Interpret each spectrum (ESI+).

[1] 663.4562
(551.538 6%)
(552.360 22%)
(606.770 4%)
(607.807 40%)
(608.438 100%) C39H61O3P+•
(646.611 4%)
Result: Likely Tris(2,4-di-tert-butylphenyl)phosphate, CC(C)(C)c1ccc(OP(=O)(Oc2ccc(C(C)(C)C)cc2C(C)(C)C)Oc2ccc(C(C)(C)C)cc2C(C)(C)C)c(C(C)(C)C)c1 (C42H63O4P, [M+H]+). Class: Organic phosphoric acids and derivatives. This scan alone may not settle the call. Retention 24.3 min.
Structure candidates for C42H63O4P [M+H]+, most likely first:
Tris(2,4-di-tert-butylphenyl)phosphate, CC(C)(C)c1ccc(OP(=O)(Oc2ccc(C(C)(C)C)cc2C(C)(C)C)Oc2ccc(C(C)(C)C)cc2C(C)(C)C)c(C(C)(C)C)c1 (0.77)
other (0.23)

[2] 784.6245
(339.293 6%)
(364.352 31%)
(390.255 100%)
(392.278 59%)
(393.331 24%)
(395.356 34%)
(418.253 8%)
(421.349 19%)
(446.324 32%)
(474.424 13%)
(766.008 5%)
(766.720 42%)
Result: Tentative composition C45H87NO7P+. Retention 24.2 min.

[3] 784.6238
(294.309 4%)
(390.200 10%)
(392.281 100%) C23H38NO4+
(393.316 43%)
(395.350 3%)
(420.410 5%)
(446.362 3%)
(448.338 4%)
(474.393 3%)
(765.956 4%)
(766.695 21%)
Result: Probably PE 40:1, C45H88NO8P, as [M+H-H2O]+. Retention 24.4 min.

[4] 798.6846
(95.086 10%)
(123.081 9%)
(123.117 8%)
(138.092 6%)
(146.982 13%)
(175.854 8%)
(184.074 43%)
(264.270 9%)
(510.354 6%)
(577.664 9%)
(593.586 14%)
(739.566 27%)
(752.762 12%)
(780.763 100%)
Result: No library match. Formula: undetermined. Low-mass fragments fit 138.092 C8H12NO+, 123.117 C9H15+, 95.086 C7H11+. Retention 24.2 min.

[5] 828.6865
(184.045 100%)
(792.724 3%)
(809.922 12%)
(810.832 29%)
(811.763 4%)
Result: Tentative composition C48H95NO7P+. This scan alone may not settle the call. Retention 24.2 min.

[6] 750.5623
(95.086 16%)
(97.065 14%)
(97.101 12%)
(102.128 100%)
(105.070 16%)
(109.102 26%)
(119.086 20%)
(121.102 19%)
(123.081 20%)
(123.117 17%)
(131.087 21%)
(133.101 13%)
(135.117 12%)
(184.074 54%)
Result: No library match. Formula: undetermined. Low-mass fragments fit 135.117 C10H15+, 123.117 C9H15+, 123.081 C8H11O+, 121.102 C9H13+, 119.086 C9H11+, 109.102 C8H13+, 105.070 C8H9+, 102.128 C6H16N+, 97.101 C7H13+, 97.065 C6H9O+, 95.086 C7H11+. Retention 24.4 min.

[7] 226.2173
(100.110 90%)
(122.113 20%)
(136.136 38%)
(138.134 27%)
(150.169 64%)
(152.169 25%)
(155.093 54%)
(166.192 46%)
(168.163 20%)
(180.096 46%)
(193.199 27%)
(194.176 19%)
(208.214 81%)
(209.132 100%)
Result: Tentative composition C14H28NO+. This scan alone may not settle the call. Some main peaks are unassigned, so the spectrum may be mixed. Retention 24.3 min.

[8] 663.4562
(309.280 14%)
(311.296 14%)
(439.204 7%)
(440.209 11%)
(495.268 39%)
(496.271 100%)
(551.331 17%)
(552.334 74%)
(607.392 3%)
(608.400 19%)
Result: Likely Tris(2,4-di-tert-butylphenyl)phosphate, CC(C)(C)c1ccc(OP(=O)(Oc2ccc(C(C)(C)C)cc2C(C)(C)C)Oc2ccc(C(C)(C)C)cc2C(C)(C)C)c(C(C)(C)C)c1 (C42H63O4P, [M+H]+). Retention 24.4 min.

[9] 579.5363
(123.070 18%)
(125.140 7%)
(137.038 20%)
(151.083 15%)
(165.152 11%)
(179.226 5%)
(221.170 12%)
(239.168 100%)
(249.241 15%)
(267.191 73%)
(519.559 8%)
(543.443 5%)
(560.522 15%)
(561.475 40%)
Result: The ion is C37H71O4+. This scan alone may not settle the call. Some main peaks are unassigned, so the spectrum may be mixed. Retention 24.4 min.

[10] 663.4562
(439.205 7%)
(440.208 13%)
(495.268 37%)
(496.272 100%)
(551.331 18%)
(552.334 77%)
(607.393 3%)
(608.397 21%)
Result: Likely Tris(2,4-di-tert-butylphenyl)phosphate, CC(C)(C)c1ccc(OP(=O)(Oc2ccc(C(C)(C)C)cc2C(C)(C)C)Oc2ccc(C(C)(C)C)cc2C(C)(C)C)c(C(C)(C)C)c1 (C42H63O4P, [M+H]+). Retention 24.3 min.

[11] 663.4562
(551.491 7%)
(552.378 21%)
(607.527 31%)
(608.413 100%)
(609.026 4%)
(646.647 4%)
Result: The ion is C42H64O4P+. This scan alone may not settle the call. Retention 24.4 min.

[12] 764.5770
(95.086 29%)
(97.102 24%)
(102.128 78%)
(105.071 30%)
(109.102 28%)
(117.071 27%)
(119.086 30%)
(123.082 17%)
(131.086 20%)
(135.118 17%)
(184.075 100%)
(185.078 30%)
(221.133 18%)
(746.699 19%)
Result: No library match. Formula: undetermined. Low-mass fragments fit 135.118 C10H15+, 131.086 C10H11+, 123.082 C8H11O+, 119.086 C9H11+, 117.071 C9H9+, 109.102 C8H13+, 105.071 C8H9+, 102.128 C6H16N+, 97.102 C7H13+, 95.086 C7H11+. Retention 24.3 min.

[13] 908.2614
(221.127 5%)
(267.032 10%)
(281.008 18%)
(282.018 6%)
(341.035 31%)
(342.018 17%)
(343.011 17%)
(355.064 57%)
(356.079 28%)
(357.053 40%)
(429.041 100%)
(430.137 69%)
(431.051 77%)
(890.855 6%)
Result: Likely siloxane background ion. This scan alone may not settle the call. Retention 24.3 min.

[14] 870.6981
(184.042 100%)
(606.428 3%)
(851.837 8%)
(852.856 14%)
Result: Tentative composition C50H97NO8P+. This scan alone may not settle the call. Some main peaks are unassigned, so the spectrum may be mixed. Retention 24.3 min.

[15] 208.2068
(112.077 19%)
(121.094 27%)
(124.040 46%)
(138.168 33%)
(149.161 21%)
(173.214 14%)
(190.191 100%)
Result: Tentative composition C14H26N+. Some main peaks are unassigned, so the spectrum may be mixed. Retention 24.4 min.

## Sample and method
Species: Homo sapiens
MS platform: LTQ Orbitrap Velos
Study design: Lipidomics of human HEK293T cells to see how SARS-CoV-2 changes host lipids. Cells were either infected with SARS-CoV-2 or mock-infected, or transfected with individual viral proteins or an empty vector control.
Strain: HEK293T-ACE2
Material: cells
Time: 24 h
Treatment: SARS-CoV-2 infection (USA-WA1/2020)
Data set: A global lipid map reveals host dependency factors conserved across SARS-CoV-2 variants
